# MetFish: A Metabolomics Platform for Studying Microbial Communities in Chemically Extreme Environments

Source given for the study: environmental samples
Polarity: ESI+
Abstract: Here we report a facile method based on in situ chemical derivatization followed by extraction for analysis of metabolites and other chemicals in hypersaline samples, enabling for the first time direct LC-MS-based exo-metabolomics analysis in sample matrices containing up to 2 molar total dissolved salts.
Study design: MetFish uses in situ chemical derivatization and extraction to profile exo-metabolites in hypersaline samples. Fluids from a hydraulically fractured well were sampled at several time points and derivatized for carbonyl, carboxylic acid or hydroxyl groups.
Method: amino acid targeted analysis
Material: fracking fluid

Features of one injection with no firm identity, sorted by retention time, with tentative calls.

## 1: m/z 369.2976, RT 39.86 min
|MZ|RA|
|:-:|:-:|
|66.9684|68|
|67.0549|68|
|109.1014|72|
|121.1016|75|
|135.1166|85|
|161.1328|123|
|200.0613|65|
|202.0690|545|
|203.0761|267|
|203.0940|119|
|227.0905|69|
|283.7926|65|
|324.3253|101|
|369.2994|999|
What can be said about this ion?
Small ions: 161.1328 C12H17+, 121.1016 C9H13+, 109.1014 C8H13+, 67.0549 C5H7+. No confident formula. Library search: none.

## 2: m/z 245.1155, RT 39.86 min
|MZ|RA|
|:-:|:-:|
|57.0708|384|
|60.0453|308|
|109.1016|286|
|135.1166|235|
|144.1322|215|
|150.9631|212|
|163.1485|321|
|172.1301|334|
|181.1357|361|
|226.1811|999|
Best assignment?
Small ions: 109.1016 C8H13+, 60.0453 C2H6NO+, 57.0708 C4H9+. No confident formula. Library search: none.

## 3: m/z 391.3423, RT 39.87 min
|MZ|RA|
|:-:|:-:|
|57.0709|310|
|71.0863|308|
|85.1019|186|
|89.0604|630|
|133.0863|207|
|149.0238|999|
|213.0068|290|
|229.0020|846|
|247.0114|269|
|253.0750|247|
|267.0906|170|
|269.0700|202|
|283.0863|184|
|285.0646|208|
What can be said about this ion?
Ion C22H47O5+, likely [M+H]+ of C22H46O5; structure open.

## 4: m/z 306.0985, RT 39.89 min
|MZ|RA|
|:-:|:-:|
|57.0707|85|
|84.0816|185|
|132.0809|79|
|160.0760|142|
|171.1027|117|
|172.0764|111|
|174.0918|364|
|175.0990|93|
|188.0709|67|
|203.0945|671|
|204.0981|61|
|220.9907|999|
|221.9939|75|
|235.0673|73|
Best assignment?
Small ions: 132.0809 C9H10N+, 84.0816 C5H10N+, 57.0707 C4H9+. Often a marker: 84.0816 (lysine or pipecolate immonium); isomers are possible. No confident formula. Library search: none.

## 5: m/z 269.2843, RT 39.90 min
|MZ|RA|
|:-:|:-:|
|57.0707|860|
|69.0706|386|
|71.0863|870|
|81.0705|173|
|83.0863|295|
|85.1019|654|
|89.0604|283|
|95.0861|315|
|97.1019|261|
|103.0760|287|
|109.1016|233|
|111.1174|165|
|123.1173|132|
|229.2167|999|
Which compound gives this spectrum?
Ion formula probably C18H37O+. Confidence 0.80.
Peak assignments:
123.1173 = C9H15+
111.1174 = C8H15+
109.1016 = C8H13+
97.1019 = C7H13+
95.0861 = C7H11+
85.1019 = C6H13+
83.0863 = C6H11+
81.0705 = C6H9+
71.0863 = C5H11+
69.0706 = C5H9+
57.0707 = C4H9+

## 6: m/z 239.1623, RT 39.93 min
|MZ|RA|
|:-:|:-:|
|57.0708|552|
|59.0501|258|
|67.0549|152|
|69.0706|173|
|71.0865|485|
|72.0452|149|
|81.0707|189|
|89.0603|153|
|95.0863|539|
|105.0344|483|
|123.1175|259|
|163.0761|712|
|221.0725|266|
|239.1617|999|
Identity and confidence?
Ion formula probably C12H24NaO3+. The call may need more than this one scan. Confidence 0.71.
Peak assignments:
239.1617 = C12H24NaO3+ precursor
123.1175 = C9H15+
95.0863 = C7H11+
81.0707 = C6H9+
71.0865 = C5H11+
69.0706 = C5H9+
67.0549 = C5H7+
59.0501 = C3H7O+
57.0708 = C4H9+

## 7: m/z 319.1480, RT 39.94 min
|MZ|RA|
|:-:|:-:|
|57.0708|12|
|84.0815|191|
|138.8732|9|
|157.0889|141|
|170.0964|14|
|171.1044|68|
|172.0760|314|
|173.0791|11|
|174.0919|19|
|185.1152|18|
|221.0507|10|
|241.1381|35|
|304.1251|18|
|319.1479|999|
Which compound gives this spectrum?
[M+H]+ of C17H22N2O2S, probably N,N-dimethyl-5-piperidin-1-ylsulfonylnaphthalen-1-amine, CN(C)c1cccc2c(S(=O)(=O)N3CCCCC3)cccc12. Likely class: Naphthalenes. Confidence 0.73.
Chance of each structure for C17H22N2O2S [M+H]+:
N,N-dimethyl-5-piperidin-1-ylsulfonylnaphthalen-1-amine, CN(C)c1cccc2c(S(=O)(=O)N3CCCCC3)cccc12, p=0.73
other, p=0.27
Peak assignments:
319.1479 = C17H23N2O2S+ precursor
172.0760 = C11H10NO+
157.0889 = C11H11N+•
84.0815 = C5H10N+ tetrahydropyridinium (piperidine type)

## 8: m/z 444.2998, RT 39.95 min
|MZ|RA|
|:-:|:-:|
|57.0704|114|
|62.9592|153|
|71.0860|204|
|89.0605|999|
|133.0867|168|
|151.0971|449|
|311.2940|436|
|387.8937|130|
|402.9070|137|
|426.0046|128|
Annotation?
Ion C20H46NO7S+, likely [M+NH4]+ of C20H42O7S; structure open. Confidence 0.71.
Chance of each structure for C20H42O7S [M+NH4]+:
2-[2-(2-tetradecoxyethoxy)ethoxy]ethyl hydrogen sulfate, CCCCCCCCCCCCCCOCCOCCOCCOS(=O)(=O)O, p=0.36
other, p=0.64
Peak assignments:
151.0971 = C6H15O4+
133.0867 = C6H13O3+
89.0605 = C4H9O2+
71.0860 = C5H11+
57.0704 = C4H9+

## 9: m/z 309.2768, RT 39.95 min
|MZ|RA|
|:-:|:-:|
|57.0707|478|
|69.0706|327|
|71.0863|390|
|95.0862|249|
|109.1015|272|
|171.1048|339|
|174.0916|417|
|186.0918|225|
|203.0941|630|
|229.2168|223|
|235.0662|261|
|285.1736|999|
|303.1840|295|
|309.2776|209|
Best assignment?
Small ions: 109.1015 C8H13+, 95.0862 C7H11+, 71.0863 C5H11+, 69.0706 C5H9+, 57.0707 C4H9+. No confident formula. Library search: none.

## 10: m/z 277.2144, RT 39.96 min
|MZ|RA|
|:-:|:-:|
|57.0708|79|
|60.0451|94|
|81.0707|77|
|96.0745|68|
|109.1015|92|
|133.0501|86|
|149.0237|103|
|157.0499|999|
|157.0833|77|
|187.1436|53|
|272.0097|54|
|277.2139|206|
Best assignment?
Ion formula C16H30NaO2+; adduct and structure open. This ion alone may not settle the call. Much of the strong signal is not assigned to this ion.

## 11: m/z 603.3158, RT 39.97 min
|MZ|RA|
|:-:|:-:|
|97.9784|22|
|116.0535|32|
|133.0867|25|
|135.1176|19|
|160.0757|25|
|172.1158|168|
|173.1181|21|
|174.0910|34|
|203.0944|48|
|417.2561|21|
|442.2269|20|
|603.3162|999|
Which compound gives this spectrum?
Small ions: 135.1176 C10H15+, 133.0867 C6H13O3+. No confident formula. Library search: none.

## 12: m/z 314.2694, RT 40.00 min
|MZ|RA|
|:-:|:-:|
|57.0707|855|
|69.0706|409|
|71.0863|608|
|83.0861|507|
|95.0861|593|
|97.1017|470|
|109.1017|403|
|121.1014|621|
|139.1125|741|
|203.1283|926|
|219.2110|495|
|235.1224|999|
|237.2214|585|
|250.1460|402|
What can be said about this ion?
Ion formula probably C18H36NO3+. The call may need more than this one scan. Confidence 0.71.
Peak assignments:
219.2110 = C16H27+ loss of C2H9NO3
139.1125 = C9H15O+
121.1014 = C9H13+
109.1017 = C8H13+
97.1017 = C7H13+
95.0861 = C7H11+
83.0861 = C6H11+
71.0863 = C5H11+
69.0706 = C5H9+
57.0707 = C4H9+

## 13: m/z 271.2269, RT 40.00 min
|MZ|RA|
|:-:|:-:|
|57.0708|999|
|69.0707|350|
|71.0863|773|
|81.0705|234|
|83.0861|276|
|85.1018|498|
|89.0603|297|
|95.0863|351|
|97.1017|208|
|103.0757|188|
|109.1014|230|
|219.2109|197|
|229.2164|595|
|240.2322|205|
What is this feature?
Likely the lipid MG 13:0 (C16H32O4, [M+H-H2O]+). Confidence 0.83.
Peak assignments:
229.2164 = C14H29O2+ loss of C2H2O
109.1014 = C8H13+
103.0757 = C5H11O2+
97.1017 = C7H13+
95.0863 = C7H11+
85.1018 = C6H13+
83.0861 = C6H11+
81.0705 = C6H9+
71.0863 = C5H11+
69.0707 = C5H9+
57.0708 = C4H9+

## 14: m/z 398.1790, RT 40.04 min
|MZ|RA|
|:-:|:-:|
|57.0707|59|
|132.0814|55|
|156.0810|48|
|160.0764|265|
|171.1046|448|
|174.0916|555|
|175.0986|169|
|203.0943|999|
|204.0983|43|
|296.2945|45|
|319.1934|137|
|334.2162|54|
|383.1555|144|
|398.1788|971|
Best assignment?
Formula candidates: C23H28NO3S+ (score 0.70, explains 81%). Top candidate: [M+H]+ of C23H27NO3S. Under C23H28NO3S+: assigned ions: 160.0764 C10H10NO+, 156.0810 C11H10N+, 132.0814 C9H10N+, 57.0707 C4H9+. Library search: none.

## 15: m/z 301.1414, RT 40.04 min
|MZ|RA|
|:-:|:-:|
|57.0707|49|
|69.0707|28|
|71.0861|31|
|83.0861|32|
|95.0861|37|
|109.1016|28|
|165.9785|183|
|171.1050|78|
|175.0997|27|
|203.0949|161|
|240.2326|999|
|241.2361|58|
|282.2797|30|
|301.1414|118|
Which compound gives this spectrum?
Ion formula C16H22NaO4+; adduct and structure open. This ion alone may not settle the call.

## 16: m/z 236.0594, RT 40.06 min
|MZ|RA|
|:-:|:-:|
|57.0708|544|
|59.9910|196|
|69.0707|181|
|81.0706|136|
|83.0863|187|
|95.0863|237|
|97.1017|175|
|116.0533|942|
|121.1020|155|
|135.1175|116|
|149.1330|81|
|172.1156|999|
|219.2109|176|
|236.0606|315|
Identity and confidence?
Small ions: 97.1017 C7H13+, 95.0863 C7H11+, 83.0863 C6H11+, 81.0706 C6H9+, 69.0707 C5H9+, 57.0708 C4H9+. No confident formula. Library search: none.

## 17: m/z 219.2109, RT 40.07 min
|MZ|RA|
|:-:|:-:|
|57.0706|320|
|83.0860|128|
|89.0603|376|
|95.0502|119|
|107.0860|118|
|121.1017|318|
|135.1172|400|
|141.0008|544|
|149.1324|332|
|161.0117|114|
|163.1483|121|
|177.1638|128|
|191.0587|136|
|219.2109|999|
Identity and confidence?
Ion formula probably C16H27+. Confidence 0.69.
Peak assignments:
219.2109 = C16H27+ precursor
177.1638 = C13H21+ loss of C3H6
163.1483 = C12H19+ loss of C4H8
149.1324 = C11H17+ loss of C5H10
135.1172 = C10H15+ loss of C6H12
121.1017 = C9H13+ loss of C7H14
107.0860 = C8H11+
83.0860 = C6H11+
57.0706 = C4H9+

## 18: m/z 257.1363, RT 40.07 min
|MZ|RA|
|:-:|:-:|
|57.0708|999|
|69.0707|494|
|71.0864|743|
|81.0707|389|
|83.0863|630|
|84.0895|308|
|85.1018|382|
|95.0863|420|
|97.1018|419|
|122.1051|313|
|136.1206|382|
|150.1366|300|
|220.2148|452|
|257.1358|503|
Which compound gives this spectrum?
Small ions: 97.1018 C7H13+, 95.0863 C7H11+, 85.1018 C6H13+, 83.0863 C6H11+, 81.0707 C6H9+, 71.0864 C5H11+, 69.0707 C5H9+, 57.0708 C4H9+. Formula candidates: C17H21S+ (score 0.38, explains 60%). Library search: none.

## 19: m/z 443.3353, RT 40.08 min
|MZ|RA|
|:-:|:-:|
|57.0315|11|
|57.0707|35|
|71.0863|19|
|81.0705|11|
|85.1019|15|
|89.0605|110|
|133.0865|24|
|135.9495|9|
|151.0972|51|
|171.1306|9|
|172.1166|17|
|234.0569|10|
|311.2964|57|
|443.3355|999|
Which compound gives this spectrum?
Small ions: 133.0865 C6H13O3+, 89.0605 C4H9O2+, 85.1019 C6H13+, 81.0705 C6H9+, 71.0863 C5H11+, 57.0707 C4H9+. Often a marker: 133.0865 (polyethylene glycol unit), 89.0605 (polyethylene glycol unit); isomers are possible. Formula candidates: C23H48NaO6+ (score 0.28, explains 75%). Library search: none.

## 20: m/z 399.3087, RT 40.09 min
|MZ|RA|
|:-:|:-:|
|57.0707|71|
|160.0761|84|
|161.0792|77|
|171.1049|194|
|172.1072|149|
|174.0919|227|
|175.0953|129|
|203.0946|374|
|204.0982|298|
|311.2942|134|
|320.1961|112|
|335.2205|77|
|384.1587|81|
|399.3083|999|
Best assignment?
Ion formula C21H44NaO5+; adduct and structure open. This ion alone may not settle the call.

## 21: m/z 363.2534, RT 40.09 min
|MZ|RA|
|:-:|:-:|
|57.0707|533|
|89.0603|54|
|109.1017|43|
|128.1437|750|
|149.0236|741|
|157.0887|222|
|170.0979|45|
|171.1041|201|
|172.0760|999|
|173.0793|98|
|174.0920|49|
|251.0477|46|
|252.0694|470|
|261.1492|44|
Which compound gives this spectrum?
Ion formula probably C22H35O4+.

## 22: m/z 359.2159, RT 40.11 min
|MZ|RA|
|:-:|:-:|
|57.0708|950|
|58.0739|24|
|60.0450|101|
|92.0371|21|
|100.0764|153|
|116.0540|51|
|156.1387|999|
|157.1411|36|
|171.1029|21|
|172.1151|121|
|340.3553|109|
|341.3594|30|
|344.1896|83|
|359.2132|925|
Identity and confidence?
Formula candidates: C21H31N2OS+ (score 0.77, explains 57%). Top candidate: [M+H]+ of C21H30N2OS. Under C21H31N2OS+: fragment formulas: 156.1387 C9H18NO+, 116.0540 C5H10NS+, 100.0764 C5H10NO+, 60.0450 C2H6NO+, 57.0708 C4H9+. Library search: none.

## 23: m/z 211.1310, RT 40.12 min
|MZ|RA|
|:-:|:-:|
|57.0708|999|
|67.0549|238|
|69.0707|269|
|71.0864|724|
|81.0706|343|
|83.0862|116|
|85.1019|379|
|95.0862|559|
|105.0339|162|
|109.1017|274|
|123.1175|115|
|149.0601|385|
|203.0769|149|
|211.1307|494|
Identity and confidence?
Ion formula probably C10H20NaO3+. This ion alone may not settle the call. Confidence 0.83.
Peak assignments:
211.1307 = C10H20NaO3+ precursor
123.1175 = C9H15+ loss of CH5NaO3
109.1017 = C8H13+
95.0862 = C7H11+
85.1019 = C6H13+
83.0862 = C6H11+
81.0706 = C6H9+
71.0864 = C5H11+
69.0707 = C5H9+
67.0549 = C5H7+
57.0708 = C4H9+

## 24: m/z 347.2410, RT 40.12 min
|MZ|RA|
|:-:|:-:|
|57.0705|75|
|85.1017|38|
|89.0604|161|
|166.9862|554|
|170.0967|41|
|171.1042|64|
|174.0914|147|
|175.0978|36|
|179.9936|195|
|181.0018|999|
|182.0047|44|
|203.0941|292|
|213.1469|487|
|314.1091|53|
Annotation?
Small ions: 89.0604 C4H9O2+, 57.0705 C4H9+. Often a marker: 89.0604 (polyethylene glycol unit); isomers are possible. No confident formula. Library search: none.

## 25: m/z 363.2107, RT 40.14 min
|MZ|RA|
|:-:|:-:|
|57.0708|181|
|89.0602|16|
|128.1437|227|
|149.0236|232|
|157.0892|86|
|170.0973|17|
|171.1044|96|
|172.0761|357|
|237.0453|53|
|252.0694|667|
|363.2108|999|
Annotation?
Small ions: 128.1437 C8H18N+, 57.0708 C4H9+. No confident formula. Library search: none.

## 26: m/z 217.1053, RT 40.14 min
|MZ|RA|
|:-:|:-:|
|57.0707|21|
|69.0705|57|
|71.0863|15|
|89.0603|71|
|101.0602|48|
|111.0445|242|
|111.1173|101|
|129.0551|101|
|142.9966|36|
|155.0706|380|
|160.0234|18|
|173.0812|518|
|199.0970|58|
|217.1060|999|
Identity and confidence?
Ion formula probably C9H14N4NaO+. The call may need more than this one scan.

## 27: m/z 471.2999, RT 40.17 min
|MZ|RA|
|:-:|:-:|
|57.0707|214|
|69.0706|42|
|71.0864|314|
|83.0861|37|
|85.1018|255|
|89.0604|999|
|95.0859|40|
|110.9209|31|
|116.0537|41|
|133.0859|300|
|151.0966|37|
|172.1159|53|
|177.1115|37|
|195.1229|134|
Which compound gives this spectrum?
[M+H]+ of C22H46O8S; a weak lead is CCCCCCCCCCCCCCOCCOCCOCCOCCOS(=O)(=O)O or something close to it. Confidence 0.50.
Chance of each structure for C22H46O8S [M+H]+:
CCCCCCCCCCCCCCOCCOCCOCCOCCOS(=O)(=O)O, p=0.30
other, p=0.70
Peak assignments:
195.1229 = C8H19O5+
133.0859 = C6H13O3+
89.0604 = C4H9O2+
85.1018 = C6H13+
71.0864 = C5H11+
69.0706 = C5H9+
57.0707 = C4H9+

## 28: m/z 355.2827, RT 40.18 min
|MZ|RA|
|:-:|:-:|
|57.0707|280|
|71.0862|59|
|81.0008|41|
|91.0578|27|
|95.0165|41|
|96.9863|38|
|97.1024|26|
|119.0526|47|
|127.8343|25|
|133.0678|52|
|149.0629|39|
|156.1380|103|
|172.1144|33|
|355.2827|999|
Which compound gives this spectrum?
Small ions: 71.0862 C5H11+, 57.0707 C4H9+. No confident formula. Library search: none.

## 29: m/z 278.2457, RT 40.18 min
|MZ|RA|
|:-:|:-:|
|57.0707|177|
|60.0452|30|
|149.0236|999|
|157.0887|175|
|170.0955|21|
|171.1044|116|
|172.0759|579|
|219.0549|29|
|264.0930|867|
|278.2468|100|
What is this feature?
Ion formula C16H33NNaO+; adduct and structure open. This ion alone may not settle the call. Much of the strong signal is not assigned to this ion.
